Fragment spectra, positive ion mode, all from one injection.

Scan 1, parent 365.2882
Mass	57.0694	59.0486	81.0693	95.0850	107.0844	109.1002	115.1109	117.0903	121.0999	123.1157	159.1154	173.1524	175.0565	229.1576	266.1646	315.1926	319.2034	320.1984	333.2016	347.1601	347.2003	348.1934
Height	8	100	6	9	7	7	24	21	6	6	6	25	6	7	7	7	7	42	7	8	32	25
annotation	C4H9+	C3H7O+	C6H9+	C7H11+	C8H11+	C8H13+	C7H15O+	C6H13O2+	C9H13+	C9H15+	C12H15+	C10H21O2+	-	-	-	-	-	-	-	-	-	-
Interpretation: Best ion formula, uncertain: C19H41O6+. Observed at 8.7 min.
Candidates for C19H40O6 [M+H]+, with the chance of each: 5,8,11,14-tetramethyl-4,7,10,13,16-pentaoxaicosan-2-ol, CCCCOCC(C)OCC(C)OCC(C)OCC(C)OCC(C)O 0.10 | CCCCOC(C)COC(C)COC(C)COC(C)COC(C)CO 0.08 | not listed 0.82

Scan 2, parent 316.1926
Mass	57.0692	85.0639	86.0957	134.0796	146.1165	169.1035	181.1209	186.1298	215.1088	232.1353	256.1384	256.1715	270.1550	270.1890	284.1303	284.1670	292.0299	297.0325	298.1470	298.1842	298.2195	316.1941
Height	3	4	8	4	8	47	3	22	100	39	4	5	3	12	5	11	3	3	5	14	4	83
annotation	-	-	C5H12N+	C5H12NO3+	C7H16NO2+	C10H17S+	-	C10H20NS+	C11H19O2S+	C11H22NO2S+	-	C14H26NOS+	-	-	-	-	-	-	-	-	-	C16H30NO3S+ precursor
Interpretation: Ion C16H30NO3S+, likely [M+H]+ of C16H29NO3S; structure open. A better scan would help confirm this. Observed at 8.9 min.

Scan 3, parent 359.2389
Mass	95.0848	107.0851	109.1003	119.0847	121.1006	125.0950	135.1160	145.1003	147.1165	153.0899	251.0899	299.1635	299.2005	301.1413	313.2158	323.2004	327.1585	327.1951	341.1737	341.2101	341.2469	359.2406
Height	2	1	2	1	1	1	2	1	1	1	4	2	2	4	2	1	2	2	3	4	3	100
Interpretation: Small ions: 153.0899 C9H13O2+, 145.1003 C11H13+, 135.1160 C10H15+, 125.0950 C8H13O+, 121.1006 C9H13+, 119.0847 C9H11+, 109.1003 C8H13+, 107.0851 C8H11+, 95.0848 C7H11+. Observed at 8.9 min.

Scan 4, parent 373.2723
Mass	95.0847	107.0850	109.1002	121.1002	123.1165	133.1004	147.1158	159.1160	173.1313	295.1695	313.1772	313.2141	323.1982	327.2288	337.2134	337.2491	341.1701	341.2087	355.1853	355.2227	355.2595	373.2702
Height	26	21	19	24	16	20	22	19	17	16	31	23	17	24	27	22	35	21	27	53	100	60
annotation	C7H11+	C8H11+	C8H13+	C9H13+	C9H15+	C10H13+	C11H15+	C12H15+	C13H17+	-	-	C21H29O2+	-	C22H31O2+	-	-	-	-	-	-	-	C24H37O3+ precursor
Interpretation: Ion formula C24H37O3+; adduct and structure open. Observed at 8.9 min.

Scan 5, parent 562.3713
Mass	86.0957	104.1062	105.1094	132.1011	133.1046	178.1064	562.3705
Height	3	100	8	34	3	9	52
annotation	-	C5H14NO+	-	C6H14NO2+	-	C7H16NO4+	C32H52NO7+ precursor
Interpretation: [M+H]+ of C32H51NO7; a weak lead is LDGCC 22:6, CCC=CCC=CCC=CCC=CCC=CCC=CCCC(=O)OCC(O)COC(OCC[N+](C)(C)C)C(=O)[O-] or something close to it. Observed at 8.9 min.
Candidates for C32H51NO7 [M+H]+, with the chance of each: LDGCC 22:6, CCC=CCC=CCC=CCC=CCC=CCC=CCCC(=O)OCC(O)COC(OCC[N+](C)(C)C)C(=O)[O-] 0.65 | CCC=CCC=CCC=CCC=CCC=CCC=CCCC(=O)OC(CO)COC(OCC[N+](C)(C)C)C(=O)[O-] (in silico) 0.03 | not listed 0.32

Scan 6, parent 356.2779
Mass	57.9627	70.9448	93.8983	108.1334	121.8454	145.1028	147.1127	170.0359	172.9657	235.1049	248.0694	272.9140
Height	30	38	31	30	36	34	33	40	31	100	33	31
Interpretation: Ion formula C20H38NO4+; adduct and structure open. A better scan would help confirm this. Observed at 8.9 min.

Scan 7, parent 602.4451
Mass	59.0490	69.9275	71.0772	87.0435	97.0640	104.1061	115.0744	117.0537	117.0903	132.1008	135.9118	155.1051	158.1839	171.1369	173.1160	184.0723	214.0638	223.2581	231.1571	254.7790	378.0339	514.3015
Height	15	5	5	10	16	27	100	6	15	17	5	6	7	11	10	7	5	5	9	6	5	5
annotation	C3H7O+	-	-	C4H7O2+	C6H9O+	-	C6H11O2+	C5H9O3+	C6H13O2+	-	-	C9H15O2+	-	C10H19O2+	C9H17O3+	-	-	-	C12H23O4+	-	-	-
Interpretation: Best ion formula, uncertain: C29H64NO11+. A better scan would help confirm this. Observed at 9.0 min.

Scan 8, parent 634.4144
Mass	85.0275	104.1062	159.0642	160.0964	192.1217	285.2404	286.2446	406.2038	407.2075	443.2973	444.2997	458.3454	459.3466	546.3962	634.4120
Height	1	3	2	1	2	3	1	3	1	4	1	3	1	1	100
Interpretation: Small ions: 159.0642 C7H11O4+, 104.1062 C5H14NO+, 85.0275 C4H5O2+. Commonly read as 104.1062 (choline), though other structures fit. Observed at 9.1 min.

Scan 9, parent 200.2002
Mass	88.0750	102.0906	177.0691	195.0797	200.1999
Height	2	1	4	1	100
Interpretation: Ion C12H26NO+, likely [M+H]+ of C12H25NO; structure open. Observed at 9.1 min.

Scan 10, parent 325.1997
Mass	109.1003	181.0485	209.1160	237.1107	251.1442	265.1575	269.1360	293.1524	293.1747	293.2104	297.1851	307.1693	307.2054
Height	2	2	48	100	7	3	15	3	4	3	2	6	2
annotation	-	-	C12H17O3+	C13H17O4+	-	-	C14H21O5+	-	-	-	-	-	-
Interpretation: Best ion formula, uncertain: C18H29O5+. A better scan would help confirm this. Observed at 9.1 min.
Candidates for C18H28O5 [M+H]+, with the chance of each: CC(=O)OCC12C(OC(C)=O)CCC(C)(C)C1CCCC21CO1 0.09 | Hymeglusin, CC(=CC(=O)O)C=C(C)CC(C)CCCCC1OC(=O)C1CO 0.05 | not listed 0.86

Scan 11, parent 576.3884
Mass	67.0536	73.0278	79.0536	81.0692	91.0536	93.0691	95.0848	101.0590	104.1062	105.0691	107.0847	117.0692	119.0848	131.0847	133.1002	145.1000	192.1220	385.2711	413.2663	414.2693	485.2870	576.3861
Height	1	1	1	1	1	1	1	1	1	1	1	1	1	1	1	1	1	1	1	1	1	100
annotation	C5H7+	C3H5O2+	C6H7+	C6H9+	C7H7+	C7H9+	C7H11+	C5H9O2+	C5H14NO+	C8H9+	C8H11+	C9H9+	C9H11+	C10H11+	C10H13+	C11H13+	C8H18NO4+	C25H37O3+	C26H37O4+	-	-	C33H54NO7+ precursor
Interpretation: Best ion formula, uncertain: C33H54NO7+. Observed at 9.1 min.

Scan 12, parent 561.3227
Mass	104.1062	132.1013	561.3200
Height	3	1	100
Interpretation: Best ion formula, uncertain: C26H50NaO11+. This ion alone may not settle the call. Observed at 9.2 min.

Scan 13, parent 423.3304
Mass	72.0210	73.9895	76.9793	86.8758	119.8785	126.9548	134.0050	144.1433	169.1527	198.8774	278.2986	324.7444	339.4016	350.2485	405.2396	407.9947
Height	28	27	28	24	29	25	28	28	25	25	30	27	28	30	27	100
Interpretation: Ion formula C22H47O7+; adduct and structure open. A better scan would help confirm this. Observed at 9.2 min.

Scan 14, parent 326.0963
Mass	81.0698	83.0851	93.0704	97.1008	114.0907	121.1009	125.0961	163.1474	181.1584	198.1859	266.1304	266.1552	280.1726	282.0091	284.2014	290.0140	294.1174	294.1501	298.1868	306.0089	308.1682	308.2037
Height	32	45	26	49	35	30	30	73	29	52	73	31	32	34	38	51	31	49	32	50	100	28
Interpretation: Small ions: 114.0907 C6H12NO+, 97.1008 C7H13+, 83.0851 C6H11+, 81.0698 C6H9+. Observed at 9.2 min.

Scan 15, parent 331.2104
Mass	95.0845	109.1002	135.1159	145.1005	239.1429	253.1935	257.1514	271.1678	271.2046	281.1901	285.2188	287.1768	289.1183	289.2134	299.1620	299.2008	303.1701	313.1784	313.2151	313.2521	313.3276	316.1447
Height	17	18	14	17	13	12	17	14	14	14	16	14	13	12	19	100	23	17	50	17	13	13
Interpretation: Best ion formula, uncertain: C17H31O6+. The call may need more than this one scan. Observed at 9.2 min.

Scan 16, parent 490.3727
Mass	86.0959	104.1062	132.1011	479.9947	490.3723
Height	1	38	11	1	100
annotation	-	C5H14NO+	C6H14NO2+	-	C26H52NO7+ precursor
Interpretation: [M+H]+ of C26H51NO7; probably LDGCC 16:0, CCCCCCCCCCCCCCCC(=O)OCC(O)COC(OCC[N+](C)(C)C)C(=O)[O-] or a near isomer. Observed at 9.3 min.
Candidates for C26H51NO7 [M+H]+, with the chance of each: LDGCC 16:0, CCCCCCCCCCCCCCCC(=O)OCC(O)COC(OCC[N+](C)(C)C)C(=O)[O-] 0.84 | not listed 0.16

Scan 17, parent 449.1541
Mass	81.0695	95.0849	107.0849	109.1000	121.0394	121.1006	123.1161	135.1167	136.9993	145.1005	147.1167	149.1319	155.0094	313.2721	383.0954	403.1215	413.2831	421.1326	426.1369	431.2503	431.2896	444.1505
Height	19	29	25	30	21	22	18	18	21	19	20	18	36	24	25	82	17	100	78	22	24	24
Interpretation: Small ions: 149.1319 C11H17+, 145.1005 C11H13+, 123.1161 C9H15+, 121.1006 C9H13+, 109.1000 C8H13+, 107.0849 C8H11+, 95.0849 C7H11+, 81.0695 C6H9+. Observed at 9.4 min.

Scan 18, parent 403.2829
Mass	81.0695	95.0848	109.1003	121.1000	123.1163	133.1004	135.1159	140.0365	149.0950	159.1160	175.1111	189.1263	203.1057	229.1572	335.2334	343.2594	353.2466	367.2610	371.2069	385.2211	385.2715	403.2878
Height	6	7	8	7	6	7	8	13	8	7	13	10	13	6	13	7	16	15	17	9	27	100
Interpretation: Mass differences fit H2O to 385.2715, 2 H2O to 367.2610. Small ions: 159.1160 C12H15+, 149.0950 C10H13O+, 135.1159 C10H15+, 133.1004 C10H13+, 123.1163 C9H15+, 121.1000 C9H13+, 109.1003 C8H13+, 95.0848 C7H11+, 81.0695 C6H9+. Observed at 9.4 min.

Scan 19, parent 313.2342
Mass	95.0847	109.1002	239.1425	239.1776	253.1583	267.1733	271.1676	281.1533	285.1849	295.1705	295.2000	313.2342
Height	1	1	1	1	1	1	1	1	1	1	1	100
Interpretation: Best ion formula, uncertain: C16H34NaO4+. This ion alone may not settle the call. Observed at 9.4 min.

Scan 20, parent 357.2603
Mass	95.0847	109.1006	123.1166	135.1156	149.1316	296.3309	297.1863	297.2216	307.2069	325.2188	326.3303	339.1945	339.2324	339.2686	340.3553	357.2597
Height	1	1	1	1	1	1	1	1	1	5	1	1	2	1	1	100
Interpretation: Best ion formula, uncertain: C18H38NaO5+. This ion alone may not settle the call. Observed at 9.4 min.

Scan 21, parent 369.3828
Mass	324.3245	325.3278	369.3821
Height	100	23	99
annotation	C21H42NO+	-	C23H49N2O+ precursor
Interpretation: [M+H]+ of C23H48N2O; probably Stearamidopropyl dimethylamine, CCCCCCCCCCCCCCCCCC(=O)NCCCN(C)C or a near isomer. Likely class: Fatty Acyls. Observed at 9.5 min.
Candidates for C23H48N2O [M+H]+, with the chance of each: Stearamidopropyl dimethylamine, CCCCCCCCCCCCCCCCCC(=O)NCCCN(C)C 0.80 | not listed 0.20

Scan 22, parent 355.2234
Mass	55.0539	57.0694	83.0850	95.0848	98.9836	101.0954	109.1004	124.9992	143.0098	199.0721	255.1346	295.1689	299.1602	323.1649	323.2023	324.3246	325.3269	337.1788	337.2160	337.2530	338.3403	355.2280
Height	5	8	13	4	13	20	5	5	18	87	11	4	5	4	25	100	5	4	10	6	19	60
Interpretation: Small ions: 101.0954 C6H13O+, 83.0850 C6H11+, 57.0694 C4H9+. Observed at 9.5 min.

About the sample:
Source given for the study: environmental samples
Mass spectrometer: LTQ Orbitrap Elite
Sample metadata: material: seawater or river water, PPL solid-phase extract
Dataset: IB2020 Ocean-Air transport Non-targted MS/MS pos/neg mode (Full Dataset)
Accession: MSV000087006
